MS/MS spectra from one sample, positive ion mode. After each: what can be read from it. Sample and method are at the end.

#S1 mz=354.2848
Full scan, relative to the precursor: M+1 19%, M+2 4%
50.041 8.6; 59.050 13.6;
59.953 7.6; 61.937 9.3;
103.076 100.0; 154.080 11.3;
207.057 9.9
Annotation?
Tentative composition C17H40NO6+. Likely class: Organooxygen compounds. A better scan would help confirm this. (p = 0.69). Observed at 0.2 min. Energy setting: 30.
Annotated peaks: 59.050 C3H7O+; 103.076 C5H11O2+
Possible structures for C17H36O6 [M+NH4]+ (probability): CCCCCCOCCOCCOCCOCCOCCOC (0.14); none of these (0.86)

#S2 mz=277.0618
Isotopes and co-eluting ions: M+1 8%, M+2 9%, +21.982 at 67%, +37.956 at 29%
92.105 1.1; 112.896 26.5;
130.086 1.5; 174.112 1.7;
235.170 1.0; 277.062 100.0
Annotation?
Composition C8H18KN2O4S+; not identified further. Another ion of the same compound would help confirm this. Observed at 0.4 min. Energy setting: 30.

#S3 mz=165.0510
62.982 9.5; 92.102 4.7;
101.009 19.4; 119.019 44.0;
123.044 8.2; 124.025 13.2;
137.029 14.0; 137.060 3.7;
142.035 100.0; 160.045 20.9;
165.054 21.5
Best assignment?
Reads as magnesium adduct ion (MgC6H9N2O2+). (p = 0.94) The spectrum may be mixed. Observed at 0.5 min. Energy setting: 30.

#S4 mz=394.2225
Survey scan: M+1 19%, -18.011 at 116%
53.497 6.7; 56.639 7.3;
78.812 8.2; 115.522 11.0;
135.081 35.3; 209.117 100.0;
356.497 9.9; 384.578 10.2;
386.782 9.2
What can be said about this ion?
Likely Bisphenol A bis(2,3-dihydroxypropyl) ether, CC(C)(c1ccc(OCC(O)CO)cc1)c1ccc(OCC(O)CO)cc1 (C21H28O6, [M+NH4]+). Likely class: Benzene and substituted derivatives. (p = 0.80). Observed at 0.5 min. Energy setting: 30.
Annotated peaks: 135.081 C9H11O+; 209.117 C12H17O3+ loss of C9H15NO3
Possible structures for C21H28O6 [M+NH4]+ (probability): Bisphenol A bis(2,3-dihydroxypropyl) ether, CC(C)(c1ccc(OCC(O)CO)cc1)c1ccc(OCC(O)CO)cc1 (0.80); none of these (0.20)

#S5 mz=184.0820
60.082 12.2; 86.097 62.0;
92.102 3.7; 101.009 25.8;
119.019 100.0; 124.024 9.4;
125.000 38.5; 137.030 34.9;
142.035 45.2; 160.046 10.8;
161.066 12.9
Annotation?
Mass differences fit C3H6 to 142.035. Formula: undetermined. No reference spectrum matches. The spectrum may be mixed. Observed at 0.5 min. Energy setting: 30.

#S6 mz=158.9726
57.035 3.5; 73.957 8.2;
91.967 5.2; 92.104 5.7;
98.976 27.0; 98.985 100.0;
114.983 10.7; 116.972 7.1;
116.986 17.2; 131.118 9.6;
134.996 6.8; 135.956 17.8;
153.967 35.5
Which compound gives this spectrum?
Reads as inorganic or metal-containing ion. (p = 0.80) The spectrum may be mixed. Observed at 0.6 min. Energy setting: 30.

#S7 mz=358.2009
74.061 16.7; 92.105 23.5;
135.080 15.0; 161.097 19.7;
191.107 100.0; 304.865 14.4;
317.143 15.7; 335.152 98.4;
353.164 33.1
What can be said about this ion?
Likely Bisphenol A diglycidyl ether, CC(C)(c1ccc(OCC2CO2)cc1)c1ccc(OCC2CO2)cc1 (C21H24O4, [M+NH4]+). Some main peaks are unassigned, so the spectrum may be mixed. The spectrum may be mixed. Observed at 0.7 min. Energy setting: 30.

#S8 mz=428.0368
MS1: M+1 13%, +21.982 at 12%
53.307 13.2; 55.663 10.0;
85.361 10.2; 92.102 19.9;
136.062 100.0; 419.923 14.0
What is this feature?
[M+H]+ of C10H15N5O10P2; probably Adenosine 3',5'-diphosphate, Nc1ncnc2c1ncn2C1OC(COP(=O)(O)O)C(OP(=O)(O)O)C1O or a near isomer. Likely class: Purine nucleotides. (p = 0.81). Observed at 1.0 min. Energy setting: 30.
Annotated peaks: 136.062 C5H6N5+
Possible structures for C10H15N5O10P2 [M+H]+ (probability): Adenosine 5'-diphosphate, Nc1ncnc2c1ncn2C1OC(COP(=O)(O)OP(=O)(O)O)C(O)C1O (0.30); Adenosine 3',5'-diphosphate, Nc1ncnc2c1ncn2C1OC(COP(=O)(O)O)C(OP(=O)(O)O)C1O (0.08); adenosine-2'-5'-diphosphate, Nc1ncnc2c1ncn2C1OC(COP(=O)(O)O)C(O)C1OP(=O)(O)O (0.06); none of these (0.56)

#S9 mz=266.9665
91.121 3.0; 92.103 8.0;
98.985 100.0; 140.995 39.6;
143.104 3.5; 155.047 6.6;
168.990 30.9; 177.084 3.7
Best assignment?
[M+H]+ of C3H8O10P2; best candidate, uncertain: 2,3-Bisphosphoglyceric acid, O=C(O)C(COP(=O)(O)O)OP(=O)(O)O. (p = 0.56) The spectrum may be mixed. Observed at 1.3 min. Energy setting: 30.
Annotated peaks: 98.985 H4O4P+ loss of C3H5O6P; 140.995 C2H6O5P+ loss of CH3O5P; 168.990 C3H6O6P+ loss of H3PO4
Possible structures for C3H8O10P2 [M+H]+ (probability): 2,3-Bisphosphoglyceric acid, O=C(O)C(COP(=O)(O)O)OP(=O)(O)O (0.56); 1,3-Bisphosphoglyceric acid, O=C(OP(=O)(O)O)C(O)COP(=O)(O)O (0.21); none of these (0.23)

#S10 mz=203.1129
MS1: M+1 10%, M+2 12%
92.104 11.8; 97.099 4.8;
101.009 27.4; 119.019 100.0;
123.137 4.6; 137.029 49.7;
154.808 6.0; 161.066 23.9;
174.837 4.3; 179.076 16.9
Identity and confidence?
Reads as magnesium adduct ion (MgC8H19O4+). (p = 0.80). Observed at 2.1 min. Energy setting: 30.

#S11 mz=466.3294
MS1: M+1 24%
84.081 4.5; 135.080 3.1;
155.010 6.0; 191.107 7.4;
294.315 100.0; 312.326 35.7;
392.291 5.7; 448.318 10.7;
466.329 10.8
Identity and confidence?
Composition C23H49NO6P+; not identified further. Observed at 2.1 min. Energy setting: 30.

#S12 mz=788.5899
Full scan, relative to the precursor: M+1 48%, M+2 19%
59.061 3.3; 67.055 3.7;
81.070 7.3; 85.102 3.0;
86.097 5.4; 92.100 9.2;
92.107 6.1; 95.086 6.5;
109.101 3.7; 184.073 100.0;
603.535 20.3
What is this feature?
Low-mass fragments fit 95.086 C7H11+, 86.097 C5H12N+, 81.070 C6H9+. Formula: undetermined. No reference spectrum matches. Observed at 2.8 min. Energy setting: 30.

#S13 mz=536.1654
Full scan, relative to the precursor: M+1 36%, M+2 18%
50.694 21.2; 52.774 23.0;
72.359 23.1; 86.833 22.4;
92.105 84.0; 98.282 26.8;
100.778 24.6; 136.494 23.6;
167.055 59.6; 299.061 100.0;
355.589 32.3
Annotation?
Reads as siloxane background ion. A better scan would help confirm this. (p = 0.93). Observed at 3.7 min. Energy setting: 30.

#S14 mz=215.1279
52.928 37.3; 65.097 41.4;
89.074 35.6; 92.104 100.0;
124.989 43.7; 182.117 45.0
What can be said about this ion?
Tentative composition C11H19O4+. A better scan would help confirm this. Some main peaks are unassigned, so the spectrum may be mixed. The spectrum may be mixed. Observed at 4.0 min. Energy setting: 30.

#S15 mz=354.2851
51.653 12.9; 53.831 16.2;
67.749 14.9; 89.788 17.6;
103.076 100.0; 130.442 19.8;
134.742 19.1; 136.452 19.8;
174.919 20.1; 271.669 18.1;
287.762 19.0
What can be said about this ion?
Tentative composition C17H40NO6+. A better scan would help confirm this. Some main peaks are unassigned, so the spectrum may be mixed. Observed at 4.1 min. Energy setting: 30.

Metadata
Species: Homo sapiens
Instrument: Thermo Q Exactive Orbitrap
Sample: extract: MeOH:MeCN:H2O (5:3:2); method: lipidomics, positive mode; material: cultured CD34+-derived reticulocytes
Study: Complete absence of GLUT1 does not impair human terminal erythroid differentiation
